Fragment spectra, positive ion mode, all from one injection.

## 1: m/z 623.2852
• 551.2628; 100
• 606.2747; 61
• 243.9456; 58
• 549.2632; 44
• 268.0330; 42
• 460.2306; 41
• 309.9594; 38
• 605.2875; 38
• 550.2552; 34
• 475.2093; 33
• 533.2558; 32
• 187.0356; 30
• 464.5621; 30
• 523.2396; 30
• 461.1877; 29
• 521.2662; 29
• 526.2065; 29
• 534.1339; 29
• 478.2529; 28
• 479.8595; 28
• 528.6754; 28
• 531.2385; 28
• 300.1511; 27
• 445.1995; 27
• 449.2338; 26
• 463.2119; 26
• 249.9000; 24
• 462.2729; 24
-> Tentative composition C36H39N4O6+. A better scan would help confirm this. Elutes at 10.1 min.

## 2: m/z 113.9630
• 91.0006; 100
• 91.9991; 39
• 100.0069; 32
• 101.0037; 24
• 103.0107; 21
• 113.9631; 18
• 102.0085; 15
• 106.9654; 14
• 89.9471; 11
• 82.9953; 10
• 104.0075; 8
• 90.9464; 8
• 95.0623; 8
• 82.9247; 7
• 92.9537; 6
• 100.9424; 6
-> Likely inorganic or metal-containing ion. A better scan would help confirm this. Elutes at 9.8 min.

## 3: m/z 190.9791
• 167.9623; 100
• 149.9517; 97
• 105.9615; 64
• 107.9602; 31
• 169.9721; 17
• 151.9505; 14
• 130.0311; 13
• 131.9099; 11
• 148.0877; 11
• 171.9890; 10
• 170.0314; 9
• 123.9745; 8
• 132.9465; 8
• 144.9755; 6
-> Likely inorganic or metal-containing ion. Elutes at 8.6 min.

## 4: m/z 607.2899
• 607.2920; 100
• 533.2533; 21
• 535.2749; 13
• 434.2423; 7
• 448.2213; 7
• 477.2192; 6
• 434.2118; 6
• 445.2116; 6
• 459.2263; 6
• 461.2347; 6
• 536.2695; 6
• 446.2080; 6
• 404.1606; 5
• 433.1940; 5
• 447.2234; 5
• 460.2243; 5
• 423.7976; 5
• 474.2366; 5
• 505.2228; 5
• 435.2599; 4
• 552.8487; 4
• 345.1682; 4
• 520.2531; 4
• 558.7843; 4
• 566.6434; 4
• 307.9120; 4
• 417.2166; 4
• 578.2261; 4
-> Tentative composition C36H39N4O5+. A better scan would help confirm this. Elutes at 10.4 min.
Peak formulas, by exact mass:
433.1940 = C34H25+
434.2118 = C30H28NO2+
434.2423 = C26H32N3O3+
447.2234 = C27H31N2O4+
448.2213 = C26H30N3O4+
459.2263 = C28H31N2O4+
461.2347 = C30H29N4O+
474.2366 = C28H32N3O4+
505.2228 = C31H29N4O3+
533.2533 = C33H33N4O3+ loss of C3H6O2
607.2920 = precursor
Chance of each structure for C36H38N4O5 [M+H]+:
0.14 C=Cc1c(C)c2cc3[nH]c(c(C)c3C=C)c(=O)c3nc(cc4[nH]c(cc1[nH]2)c(C)c4CCC(=O)OC)C(CCC(=O)OC)=C3C
0.09 C=Cc1c(C)c2cc3nc(cc4[nH]c(cc5nc(cc1[nH]2)C1(C)OC51C=C)c(C)c4CCC(=O)OC)C(CCC(=O)OC)=C3C
0.05 C=CC1=C(C)C2=NC1=Cc1[nH]c(c(=C(C)O)c1C)=CC1=NC(=CC3=NC(=C2)C(C)=C3CCC(=O)OC)C(CCC(=O)OC)=C1C
0.04 C=CC1=C(C)C2=NC1=CC1=NC(=CC3=NC(=Cc4[nH]c(c(=C(C)O)c4C)=C2)C(C)=C3CCC(=O)OC)C(CCC(=O)OC)=C1C
0.68 other

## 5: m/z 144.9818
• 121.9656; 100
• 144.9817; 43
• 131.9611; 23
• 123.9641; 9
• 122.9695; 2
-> Likely inorganic or metal-containing ion. Elutes at 9.4 min.

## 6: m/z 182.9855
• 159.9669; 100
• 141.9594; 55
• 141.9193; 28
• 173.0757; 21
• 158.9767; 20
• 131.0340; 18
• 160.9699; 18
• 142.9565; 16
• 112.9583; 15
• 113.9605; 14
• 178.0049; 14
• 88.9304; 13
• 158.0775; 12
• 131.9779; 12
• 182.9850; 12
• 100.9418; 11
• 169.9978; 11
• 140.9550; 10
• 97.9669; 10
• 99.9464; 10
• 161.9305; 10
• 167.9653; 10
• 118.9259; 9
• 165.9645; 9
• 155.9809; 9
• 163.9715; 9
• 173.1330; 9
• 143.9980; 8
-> Likely inorganic or metal-containing ion. A better scan would help confirm this. Elutes at 8.2 min.

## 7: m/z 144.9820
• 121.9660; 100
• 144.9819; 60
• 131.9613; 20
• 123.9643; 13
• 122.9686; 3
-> Likely inorganic or metal-containing ion. Elutes at 8.1 min.

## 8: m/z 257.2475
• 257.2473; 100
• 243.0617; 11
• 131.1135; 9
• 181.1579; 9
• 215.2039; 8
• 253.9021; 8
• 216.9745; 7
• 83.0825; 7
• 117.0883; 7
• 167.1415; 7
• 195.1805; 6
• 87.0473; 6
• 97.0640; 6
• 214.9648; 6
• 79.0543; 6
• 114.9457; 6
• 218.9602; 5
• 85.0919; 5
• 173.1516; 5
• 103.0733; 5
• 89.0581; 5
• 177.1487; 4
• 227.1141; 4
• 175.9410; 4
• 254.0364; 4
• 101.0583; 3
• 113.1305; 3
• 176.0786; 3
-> Tentative composition C16H33O2+. Elutes at 10.2 min.

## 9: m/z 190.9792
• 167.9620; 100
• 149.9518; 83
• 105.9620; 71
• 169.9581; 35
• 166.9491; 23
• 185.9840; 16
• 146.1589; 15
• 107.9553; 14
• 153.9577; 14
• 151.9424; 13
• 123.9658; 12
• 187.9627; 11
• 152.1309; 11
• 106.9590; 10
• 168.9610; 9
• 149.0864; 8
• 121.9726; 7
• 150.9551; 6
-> Likely inorganic or metal-containing ion. Elutes at 10.3 min.

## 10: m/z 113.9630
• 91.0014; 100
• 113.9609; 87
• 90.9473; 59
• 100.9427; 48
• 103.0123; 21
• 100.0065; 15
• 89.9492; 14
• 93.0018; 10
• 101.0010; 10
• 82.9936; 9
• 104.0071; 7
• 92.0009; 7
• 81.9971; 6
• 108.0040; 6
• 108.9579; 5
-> Likely inorganic or metal-containing ion. A better scan would help confirm this. Elutes at 8.1 min.

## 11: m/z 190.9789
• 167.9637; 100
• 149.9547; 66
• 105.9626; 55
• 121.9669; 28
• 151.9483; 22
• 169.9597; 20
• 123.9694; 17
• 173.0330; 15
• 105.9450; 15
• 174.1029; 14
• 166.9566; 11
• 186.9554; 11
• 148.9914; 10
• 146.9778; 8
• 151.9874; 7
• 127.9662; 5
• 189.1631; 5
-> Likely inorganic or metal-containing ion. Elutes at 9.1 min.

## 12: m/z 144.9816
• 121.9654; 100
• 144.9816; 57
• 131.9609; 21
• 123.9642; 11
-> Likely inorganic or metal-containing ion. Elutes at 10.4 min.

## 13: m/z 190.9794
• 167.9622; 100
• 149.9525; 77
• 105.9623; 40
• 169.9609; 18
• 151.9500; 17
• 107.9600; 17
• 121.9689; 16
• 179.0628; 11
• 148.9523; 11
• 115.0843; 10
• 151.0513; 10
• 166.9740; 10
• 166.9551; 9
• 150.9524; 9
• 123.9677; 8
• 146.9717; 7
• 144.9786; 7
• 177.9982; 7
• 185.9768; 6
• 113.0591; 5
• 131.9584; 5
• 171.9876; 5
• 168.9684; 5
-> Likely inorganic or metal-containing ion. Elutes at 10.0 min.

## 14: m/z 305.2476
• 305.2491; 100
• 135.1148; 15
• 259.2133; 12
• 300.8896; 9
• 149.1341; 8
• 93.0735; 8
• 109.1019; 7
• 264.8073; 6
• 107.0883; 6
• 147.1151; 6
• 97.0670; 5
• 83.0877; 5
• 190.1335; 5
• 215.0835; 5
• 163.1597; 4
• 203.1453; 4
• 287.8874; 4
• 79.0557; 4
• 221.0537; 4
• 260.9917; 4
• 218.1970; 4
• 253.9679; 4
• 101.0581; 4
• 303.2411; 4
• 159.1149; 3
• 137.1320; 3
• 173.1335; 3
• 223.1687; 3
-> The ion is C20H33O2+. Elutes at 8.8 min.

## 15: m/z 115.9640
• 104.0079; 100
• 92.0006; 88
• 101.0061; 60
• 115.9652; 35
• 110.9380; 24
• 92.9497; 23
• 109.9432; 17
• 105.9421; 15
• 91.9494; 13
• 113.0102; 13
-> Likely inorganic or metal-containing ion. A better scan would help confirm this. Elutes at 10.5 min.

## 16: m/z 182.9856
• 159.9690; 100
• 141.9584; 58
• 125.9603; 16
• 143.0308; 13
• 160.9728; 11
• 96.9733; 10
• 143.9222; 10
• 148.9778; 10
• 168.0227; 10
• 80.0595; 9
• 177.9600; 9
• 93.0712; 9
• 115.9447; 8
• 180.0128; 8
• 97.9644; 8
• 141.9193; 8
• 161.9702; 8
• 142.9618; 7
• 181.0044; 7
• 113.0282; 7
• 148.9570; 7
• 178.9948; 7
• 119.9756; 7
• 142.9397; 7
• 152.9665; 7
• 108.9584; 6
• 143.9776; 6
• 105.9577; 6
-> Likely inorganic or metal-containing ion. A better scan would help confirm this. Elutes at 7.7 min.

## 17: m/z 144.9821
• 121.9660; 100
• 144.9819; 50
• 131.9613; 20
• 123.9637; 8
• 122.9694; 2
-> Likely inorganic or metal-containing ion. Elutes at 8.7 min.

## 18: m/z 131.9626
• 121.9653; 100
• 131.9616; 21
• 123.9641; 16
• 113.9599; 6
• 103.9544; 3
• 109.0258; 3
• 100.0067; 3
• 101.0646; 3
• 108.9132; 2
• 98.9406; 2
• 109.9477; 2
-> Likely inorganic or metal-containing ion. Elutes at 9.0 min.

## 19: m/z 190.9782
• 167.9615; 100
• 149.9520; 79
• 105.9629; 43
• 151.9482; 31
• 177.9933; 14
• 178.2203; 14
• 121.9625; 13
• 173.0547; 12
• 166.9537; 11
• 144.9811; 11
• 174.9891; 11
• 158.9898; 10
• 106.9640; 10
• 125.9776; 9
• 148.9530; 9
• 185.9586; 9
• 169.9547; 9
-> Likely inorganic or metal-containing ion. Elutes at 8.0 min.

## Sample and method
Organism: Citrus sinensis
Instrument: maXis 4G
Preparation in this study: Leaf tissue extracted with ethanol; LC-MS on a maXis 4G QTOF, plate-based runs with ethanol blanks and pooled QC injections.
Sample metadata: material: leaf; strain: Valencia orange; extract: ethanol
Study: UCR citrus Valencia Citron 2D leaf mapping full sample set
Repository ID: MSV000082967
